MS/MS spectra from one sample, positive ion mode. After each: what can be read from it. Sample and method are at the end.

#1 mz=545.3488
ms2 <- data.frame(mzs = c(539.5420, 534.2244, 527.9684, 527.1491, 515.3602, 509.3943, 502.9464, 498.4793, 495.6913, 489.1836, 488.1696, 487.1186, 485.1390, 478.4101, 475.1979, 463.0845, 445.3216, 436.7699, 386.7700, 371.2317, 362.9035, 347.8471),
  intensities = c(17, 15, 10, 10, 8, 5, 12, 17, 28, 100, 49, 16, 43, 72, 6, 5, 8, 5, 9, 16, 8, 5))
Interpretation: Best ion formula, uncertain: C31H50N2O4P+. This ion alone may not settle the call. Some main peaks are unassigned, so the spectrum may be mixed. RT 307 s.

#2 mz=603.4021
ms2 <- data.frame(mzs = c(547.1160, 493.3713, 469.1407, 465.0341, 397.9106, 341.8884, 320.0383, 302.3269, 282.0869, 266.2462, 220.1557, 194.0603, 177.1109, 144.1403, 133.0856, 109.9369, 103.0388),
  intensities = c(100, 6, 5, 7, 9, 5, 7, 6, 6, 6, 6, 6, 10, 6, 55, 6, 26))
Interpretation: Small ions: 133.0856 C6H13O3+, 103.0388 C4H7O3+. Possible markers: 133.0856 (polyethylene glycol unit). RT 308 s.

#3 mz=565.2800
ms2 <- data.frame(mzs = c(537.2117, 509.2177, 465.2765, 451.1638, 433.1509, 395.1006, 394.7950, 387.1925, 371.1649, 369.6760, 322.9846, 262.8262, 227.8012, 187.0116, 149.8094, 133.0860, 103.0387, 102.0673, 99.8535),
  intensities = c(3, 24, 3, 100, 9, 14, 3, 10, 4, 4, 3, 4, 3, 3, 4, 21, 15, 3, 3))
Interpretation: Neutral losses: C4H8 to 509.2177. Small ions: 133.0860 C6H13O3+, 103.0387 C4H7O3+. Possible markers: 133.0860 (polyethylene glycol unit). RT 308 s.

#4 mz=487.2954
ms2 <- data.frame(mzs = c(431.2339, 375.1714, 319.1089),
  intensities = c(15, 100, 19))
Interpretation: Tentatively CC(C)(C)c1cc2c(c(C(C)(C)C)c1)OP(=O)(O)Oc1c(cc(C(C)(C)C)cc1C(C)(C)C)C2 (C29H43O4P, [M+H]+). Likely class: Organic phosphoric acids and derivatives. Estimated probability 0.54. RT 311 s.
Ranked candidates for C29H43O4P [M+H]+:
  CC(C)(C)c1cc2c(c(C(C)(C)C)c1)OP(=O)(O)Oc1c(cc(C(C)(C)C)cc1C(C)(C)C)C2 0.54
  CC(C)(C)c1ccc2c(C(C)(C)C)c1Cc1c(C(C)(C)C)ccc(c1C(C)(C)C)OP(=O)(O)O2 0.04
  COP1(=O)Oc2c(cc(C(C)(C)C)cc2C(C)(C)C)-c2cc(C(C)(C)C)cc(C(C)(C)C)c2O1 0.04
  CC(C)(C)c1cc2c(c(C(C)(C)C)c1)Cc1c(cc(C(C)(C)C)cc1C(C)(C)C)OP(=O)(O)O2 0.04
  none of these 0.34
Fragment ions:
  431.2339 C25H36O4P+ loss of C4H8
  375.1714 C21H28O4P+
  319.1089 C17H20O4P+

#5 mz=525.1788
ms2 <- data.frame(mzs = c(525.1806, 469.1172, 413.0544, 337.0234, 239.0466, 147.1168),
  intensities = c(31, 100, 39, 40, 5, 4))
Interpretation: Best ion formula, uncertain: C25H35O8P2+. Estimated probability 0.67. RT 313 s.
Ranked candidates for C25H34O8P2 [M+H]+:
  CC(C)(C)c1ccc(OP2(=O)OCC3(COP(=O)(Oc4ccccc4)OC3)CO2)c(C(C)(C)C)c1 (in silico) 0.13
  none of these 0.87
Fragment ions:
  525.1806 C25H35O8P2+ precursor
  469.1172 C21H27O8P2+ loss of C4H8
  413.0544 C17H19O8P2+
  337.0234 C11H15O8P2+
  239.0466 C11H12O4P+
  147.1168 C11H15+

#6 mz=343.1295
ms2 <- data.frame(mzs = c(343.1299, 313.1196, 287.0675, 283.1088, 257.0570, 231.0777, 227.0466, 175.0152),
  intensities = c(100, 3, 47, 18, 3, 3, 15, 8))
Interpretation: Neutral losses: C4H8 to 287.0675, C2H4O2 to 283.1088. Tentative formulas, best first: C16H24O6P+ 0.73; C21H20NaO3+ 0.21. Top candidate: [M+H]+ of C16H23O6P. Under C16H24O6P+: peaks explained: 313.1196 C15H22O5P+, 287.0675 C12H16O6P+, 283.1088 C14H20O4P+, 257.0570 C11H14O5P+, 231.0777 C10H16O4P+, 227.0466 C10H12O4P+, 175.0152 C6H8O4P+. RT 319 s.

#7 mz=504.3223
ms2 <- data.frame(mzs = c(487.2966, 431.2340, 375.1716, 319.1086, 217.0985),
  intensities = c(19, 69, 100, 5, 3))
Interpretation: Best ion formula, uncertain: C29H47NO4P+. Estimated probability 0.59. RT 320 s.
Ranked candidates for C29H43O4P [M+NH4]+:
  CC(C)(C)c1cc2c(c(C(C)(C)C)c1)OP(=O)(O)Oc1c(cc(C(C)(C)C)cc1C(C)(C)C)C2 0.47
  none of these 0.53
Fragment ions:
  487.2966 C29H44O4P+ loss of NH3
  431.2340 C25H36O4P+ loss of C4H11N
  375.1716 C21H28O4P+
  319.1086 C17H20O4P+

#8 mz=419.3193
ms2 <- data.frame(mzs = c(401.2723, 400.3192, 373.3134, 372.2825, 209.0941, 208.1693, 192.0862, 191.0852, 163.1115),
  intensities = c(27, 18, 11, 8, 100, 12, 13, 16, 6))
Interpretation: Neutral losses: CH2O2 to 373.3134. Small ions: 163.1115 C11H15O+. RT 332 s.

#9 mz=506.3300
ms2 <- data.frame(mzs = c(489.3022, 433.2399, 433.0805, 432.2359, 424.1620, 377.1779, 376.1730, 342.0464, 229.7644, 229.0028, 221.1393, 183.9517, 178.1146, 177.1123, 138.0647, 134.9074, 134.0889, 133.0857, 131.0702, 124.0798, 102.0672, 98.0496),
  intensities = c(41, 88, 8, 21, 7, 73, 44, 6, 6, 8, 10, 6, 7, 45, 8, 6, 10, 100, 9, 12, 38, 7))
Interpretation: Small ions: 133.0857 C6H13O3+, 131.0702 C6H11O3+. Possible markers: 133.0857 (polyethylene glycol unit). RT 342 s.

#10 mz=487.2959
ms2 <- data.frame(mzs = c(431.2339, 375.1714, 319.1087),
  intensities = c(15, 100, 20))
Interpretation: Tentatively CC(C)(C)c1cc2c(c(C(C)(C)C)c1)OP(=O)(O)Oc1c(cc(C(C)(C)C)cc1C(C)(C)C)C2 (C29H43O4P, [M+H]+). Likely class: Organic phosphoric acids and derivatives. Estimated probability 0.54. RT 349 s.
Ranked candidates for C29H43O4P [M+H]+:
  CC(C)(C)c1cc2c(c(C(C)(C)C)c1)OP(=O)(O)Oc1c(cc(C(C)(C)C)cc1C(C)(C)C)C2 0.54
  CC(C)(C)c1ccc2c(C(C)(C)C)c1Cc1c(C(C)(C)C)ccc(c1C(C)(C)C)OP(=O)(O)O2 0.04
  COP1(=O)Oc2c(cc(C(C)(C)C)cc2C(C)(C)C)-c2cc(C(C)(C)C)cc(C(C)(C)C)c2O1 0.04
  CC(C)(C)c1cc2c(c(C(C)(C)C)c1)Cc1c(cc(C(C)(C)C)cc1C(C)(C)C)OP(=O)(O)O2 0.04
  none of these 0.34
Fragment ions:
  431.2339 C25H36O4P+ loss of C4H8
  375.1714 C21H28O4P+
  319.1087 C17H20O4P+

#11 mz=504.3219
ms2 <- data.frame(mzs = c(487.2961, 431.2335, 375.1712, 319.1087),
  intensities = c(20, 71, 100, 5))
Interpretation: Best ion formula, uncertain: C29H47NO4P+. Estimated probability 0.59. RT 357 s.
Ranked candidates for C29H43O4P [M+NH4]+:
  CC(C)(C)c1cc2c(c(C(C)(C)C)c1)OP(=O)(O)Oc1c(cc(C(C)(C)C)cc1C(C)(C)C)C2 0.47
  none of these 0.53
Fragment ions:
  487.2961 C29H44O4P+ loss of NH3
  431.2335 C25H36O4P+ loss of C4H11N
  375.1712 C21H28O4P+
  319.1087 C17H20O4P+

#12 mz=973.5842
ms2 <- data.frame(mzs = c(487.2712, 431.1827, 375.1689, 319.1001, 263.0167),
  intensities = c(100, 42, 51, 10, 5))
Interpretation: Best ion formula, uncertain: C58H87O8P2+. A better scan would help confirm this. Estimated probability 0.82. RT 360 s.
Ranked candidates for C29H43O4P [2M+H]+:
  CC(C)(C)c1cc2c(c(C(C)(C)C)c1)OP(=O)(O)Oc1c(cc(C(C)(C)C)cc1C(C)(C)C)C2 0.30
  none of these 0.70
Fragment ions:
  487.2712 C25H45O5P2+
  375.1689 C14H33O7P2+

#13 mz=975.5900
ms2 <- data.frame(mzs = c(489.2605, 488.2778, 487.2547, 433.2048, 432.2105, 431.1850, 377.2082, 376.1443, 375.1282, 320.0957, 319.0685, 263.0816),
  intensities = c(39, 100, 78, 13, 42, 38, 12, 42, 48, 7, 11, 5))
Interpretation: Best ion formula, uncertain: C58H87O8P2+. What was isolated is the M+2 isotope of that ion. Estimated probability 0.70. RT 364 s.

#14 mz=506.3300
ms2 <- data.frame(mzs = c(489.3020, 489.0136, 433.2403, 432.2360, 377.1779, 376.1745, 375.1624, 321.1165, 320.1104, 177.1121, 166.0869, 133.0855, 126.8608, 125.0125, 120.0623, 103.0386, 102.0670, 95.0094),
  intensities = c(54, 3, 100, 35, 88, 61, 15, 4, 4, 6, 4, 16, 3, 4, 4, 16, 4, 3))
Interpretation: Small ions: 133.0855 C6H13O3+, 103.0386 C4H7O3+. Possible markers: 133.0855 (polyethylene glycol unit). RT 372 s.

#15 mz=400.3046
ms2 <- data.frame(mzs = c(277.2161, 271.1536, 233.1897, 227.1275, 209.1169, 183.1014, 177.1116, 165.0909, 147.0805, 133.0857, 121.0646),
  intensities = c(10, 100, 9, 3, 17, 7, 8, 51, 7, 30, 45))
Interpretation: Tentatively Triton X-45(n=4), CC(C)(C)CC(C)(C)c1ccc(OCCOCCOCCOCCO)cc1 (C22H38O5, [M+NH4]+). Estimated probability 0.62. RT 375 s.
Ranked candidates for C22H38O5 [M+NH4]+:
  Triton X-45(n=4), CC(C)(C)CC(C)(C)c1ccc(OCCOCCOCCOCCO)cc1 0.62
  CCCCCC(C)(C)c1ccc(OCCOCCOCCOCCO)cc1 0.04
  none of these 0.34
Fragment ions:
  271.1536 C14H23O5+
  209.1169 C12H17O3+
  183.1014 C10H15O3+
  165.0909 C10H13O2+
  147.0805 C10H11O+
  121.0646 C8H9O+

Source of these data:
Acquired on: LTQ Velos ETD
Study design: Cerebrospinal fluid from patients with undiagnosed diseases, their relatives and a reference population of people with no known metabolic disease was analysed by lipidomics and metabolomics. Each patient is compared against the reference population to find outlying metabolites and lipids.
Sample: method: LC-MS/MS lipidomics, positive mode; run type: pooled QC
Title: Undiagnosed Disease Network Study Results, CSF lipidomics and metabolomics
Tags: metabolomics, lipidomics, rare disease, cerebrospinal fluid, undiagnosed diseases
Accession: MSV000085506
